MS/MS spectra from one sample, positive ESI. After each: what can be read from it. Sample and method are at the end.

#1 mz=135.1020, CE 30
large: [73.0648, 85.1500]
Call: Likely formula C6H14O3 ([M+H]+, ion C6H15O3+). This scan alone may not settle the call. (p = 0.79). RT = 742 s.
Candidates for C6H14O3 [M+H]+, with the chance of each: 0.37 2-(2-Ethoxyethoxy)ethanol, CCOCCOCCO | 0.63 other

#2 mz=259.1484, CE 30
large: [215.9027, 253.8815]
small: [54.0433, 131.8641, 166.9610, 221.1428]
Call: Reads as inorganic or metal-containing ion. This scan alone may not settle the call. (p = 0.78). RT = 740 s

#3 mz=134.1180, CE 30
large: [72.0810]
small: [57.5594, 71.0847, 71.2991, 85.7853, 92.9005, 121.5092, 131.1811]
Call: Likely formula C6H15NO2 ([M+H]+, ion C6H16NO2+). (p = 0.90). RT = 741 s

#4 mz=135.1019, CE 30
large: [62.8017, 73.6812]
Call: The ion is C6H15O3+. This scan alone may not settle the call. Much of the strong signal is not assigned to this ion. RT = 739 s

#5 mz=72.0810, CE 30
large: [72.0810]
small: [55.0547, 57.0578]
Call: The ion is C4H10N+. (p = 1.00). RT = 740 s

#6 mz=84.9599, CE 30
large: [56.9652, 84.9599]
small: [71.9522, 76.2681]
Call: Reads as inorganic or metal-containing ion. This scan alone may not settle the call. (p = 0.78). RT = 739 s

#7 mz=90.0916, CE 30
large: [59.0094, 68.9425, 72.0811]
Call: Likely formula C4H11NO ([M+H]+, ion C4H12NO+). RT = 740 s

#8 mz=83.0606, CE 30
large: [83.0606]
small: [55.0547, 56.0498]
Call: Likely formula C4H6N2 ([M+H]+, ion C4H7N2+). (p = 0.93). RT = 741 s.
Candidates for C4H6N2 [M+H]+, with the chance of each: 0.35 Fomepizole, Cc1cn[nH]c1 | 0.05 4-methylimidazole, Cc1cnc[nH]1 | 0.04 N-methylpyrazole, Cn1cccn1 | 0.03 5-methyl-1H-pyrazole, Cc1ccn[nH]1 | 0.03 1-Methylimidazole, Cn1ccnc1 | 0.50 other

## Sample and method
Mass spectrometer: Thermo Q Exactive Plus Orbitrap
Run type: pooled QC
Method: HILIC, positive mode
This injection: material: Jejunum
Dataset: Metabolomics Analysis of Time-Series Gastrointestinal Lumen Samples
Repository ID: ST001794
